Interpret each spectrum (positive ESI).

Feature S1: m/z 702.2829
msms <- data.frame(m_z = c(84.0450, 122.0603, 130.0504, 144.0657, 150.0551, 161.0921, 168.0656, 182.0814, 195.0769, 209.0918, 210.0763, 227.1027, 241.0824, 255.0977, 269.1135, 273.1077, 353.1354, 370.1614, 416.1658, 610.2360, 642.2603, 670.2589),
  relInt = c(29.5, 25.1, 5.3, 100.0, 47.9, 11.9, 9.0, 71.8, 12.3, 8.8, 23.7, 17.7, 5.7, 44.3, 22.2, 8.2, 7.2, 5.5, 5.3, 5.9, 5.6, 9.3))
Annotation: Ion formula probably C29H44N5O15+. It comes off at 3.9 min.
Peak assignments: m/z 84.0450 C4H6NO+ | m/z 122.0603 C7H8NO+ | m/z 130.0504 C5H8NO3+ | m/z 144.0657 C6H10NO3+ | m/z 150.0551 C8H8NO2+ | m/z 161.0921 C6H13N2O3+ | m/z 168.0656 C8H10NO3+ | m/z 182.0814 C9H12NO3+ | m/z 195.0769 C9H11N2O3+ | m/z 209.0918 C10H13N2O3+ | m/z 210.0763 C10H12NO4+ | m/z 227.1027 C10H15N2O4+ | m/z 241.0824 C10H13N2O5+ | m/z 255.0977 C11H15N2O5+ | m/z 269.1135 C12H17N2O5+ | m/z 353.1354 C16H21N2O7+ | m/z 370.1614 C16H24N3O7+ | m/z 610.2360 C26H36N5O12+ (C3H8O3 lost) | m/z 670.2589 C28H40N5O14+ (CH4O lost)

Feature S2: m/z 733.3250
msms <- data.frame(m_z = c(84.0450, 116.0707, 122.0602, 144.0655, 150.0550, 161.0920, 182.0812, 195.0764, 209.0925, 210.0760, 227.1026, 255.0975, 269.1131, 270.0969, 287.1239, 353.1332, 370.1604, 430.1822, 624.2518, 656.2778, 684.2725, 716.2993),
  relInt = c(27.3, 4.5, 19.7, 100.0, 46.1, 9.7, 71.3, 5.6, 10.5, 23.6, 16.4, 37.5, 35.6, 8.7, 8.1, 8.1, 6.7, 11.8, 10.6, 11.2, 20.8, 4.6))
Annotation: C30H49N6O15+; most likely C30H45N5O15 as [M+NH4]+. No structure assigned. It comes off at 4.5 min.
Peak assignments: m/z 84.0450 C4H6NO+ | m/z 116.0707 C5H10NO2+ | m/z 122.0602 C7H8NO+ | m/z 144.0655 C6H10NO3+ | m/z 150.0550 C8H8NO2+ | m/z 161.0920 C6H13N2O3+ | m/z 182.0812 C9H12NO3+ | m/z 195.0764 C9H11N2O3+ | m/z 209.0925 C10H13N2O3+ | m/z 210.0760 C10H12NO4+ | m/z 227.1026 C10H15N2O4+ | m/z 255.0975 C11H15N2O5+ | m/z 269.1131 C12H17N2O5+ | m/z 287.1239 C12H19N2O6+ | m/z 430.1822 C18H28N3O9+ | m/z 624.2518 C27H38N5O12+ (C3H11NO3 lost) | m/z 656.2778 C28H42N5O13+ (C2H7NO2 lost) | m/z 684.2725 C29H42N5O14+ (CH7NO lost) | m/z 716.2993 C30H46N5O15+ (NH3 lost)

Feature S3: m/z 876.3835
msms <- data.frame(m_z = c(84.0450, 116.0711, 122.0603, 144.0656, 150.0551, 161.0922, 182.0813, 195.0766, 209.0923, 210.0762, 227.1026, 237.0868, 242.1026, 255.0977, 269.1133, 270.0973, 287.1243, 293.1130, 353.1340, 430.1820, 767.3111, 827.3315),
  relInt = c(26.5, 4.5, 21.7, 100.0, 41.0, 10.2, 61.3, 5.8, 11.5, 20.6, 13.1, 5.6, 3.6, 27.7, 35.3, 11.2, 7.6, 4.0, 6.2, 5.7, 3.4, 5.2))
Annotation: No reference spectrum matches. No formula scored well. Fragments with one fitting formula: 161.0922 C6H13N2O3+, 144.0656 C6H10NO3+, 122.0603 C7H8NO+, 84.0450 C4H6NO+. It comes off at 4.9 min.

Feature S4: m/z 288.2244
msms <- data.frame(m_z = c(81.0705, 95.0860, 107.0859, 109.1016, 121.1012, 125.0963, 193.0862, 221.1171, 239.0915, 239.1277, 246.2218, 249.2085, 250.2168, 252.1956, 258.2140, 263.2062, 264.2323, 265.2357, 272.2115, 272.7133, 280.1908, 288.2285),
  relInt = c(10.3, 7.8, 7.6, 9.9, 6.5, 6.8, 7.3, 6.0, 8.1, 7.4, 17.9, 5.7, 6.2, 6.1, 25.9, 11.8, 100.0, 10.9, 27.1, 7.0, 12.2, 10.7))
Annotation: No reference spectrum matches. No formula scored well. Mass differences fit CH2O to 258.2140. Fragments with one fitting formula: 81.0705 C6H9+. It comes off at 6.7 min.

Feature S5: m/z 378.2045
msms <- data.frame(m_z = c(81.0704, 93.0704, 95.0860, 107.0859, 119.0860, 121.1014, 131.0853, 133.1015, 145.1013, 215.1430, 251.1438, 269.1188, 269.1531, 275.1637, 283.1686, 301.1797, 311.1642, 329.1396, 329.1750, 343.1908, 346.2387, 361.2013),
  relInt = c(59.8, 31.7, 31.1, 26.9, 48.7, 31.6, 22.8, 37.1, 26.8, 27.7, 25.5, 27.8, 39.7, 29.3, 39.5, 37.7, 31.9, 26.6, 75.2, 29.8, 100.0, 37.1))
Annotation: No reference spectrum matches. No formula scored well. Fragments with one fitting formula: 145.1013 C11H13+, 133.1015 C10H13+, 131.0853 C10H11+, 121.1014 C9H13+, 119.0860 C9H11+, 107.0859 C8H11+, 95.0860 C7H11+, 93.0704 C7H9+, 81.0704 C6H9+. It comes off at 10.1 min.

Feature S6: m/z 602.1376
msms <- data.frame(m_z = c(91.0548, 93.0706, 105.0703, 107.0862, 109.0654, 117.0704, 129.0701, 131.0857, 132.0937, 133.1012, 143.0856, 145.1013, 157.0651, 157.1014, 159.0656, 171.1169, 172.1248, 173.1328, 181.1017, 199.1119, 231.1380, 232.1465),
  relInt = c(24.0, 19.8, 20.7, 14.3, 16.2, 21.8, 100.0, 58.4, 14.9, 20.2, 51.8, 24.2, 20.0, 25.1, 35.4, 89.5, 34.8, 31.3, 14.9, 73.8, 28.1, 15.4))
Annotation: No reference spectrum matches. No formula scored well. Fragments with one fitting formula: 173.1328 C13H17+, 171.1169 C13H15+, 159.0656 C7H11O4+, 157.1014 C12H13+, 145.1013 C11H13+, 143.0856 C11H11+, 133.1012 C10H13+, 131.0857 C10H11+, 129.0701 C10H9+, 117.0704 C9H9+, 109.0654 C7H9O+, 107.0862 C8H11+, 105.0703 C8H9+, 93.0706 C7H9+, 91.0548 C7H7+. It comes off at 10.8 min.

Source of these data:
Source given for the study: environmental samples
Acquired on: Q Exactive
Preparation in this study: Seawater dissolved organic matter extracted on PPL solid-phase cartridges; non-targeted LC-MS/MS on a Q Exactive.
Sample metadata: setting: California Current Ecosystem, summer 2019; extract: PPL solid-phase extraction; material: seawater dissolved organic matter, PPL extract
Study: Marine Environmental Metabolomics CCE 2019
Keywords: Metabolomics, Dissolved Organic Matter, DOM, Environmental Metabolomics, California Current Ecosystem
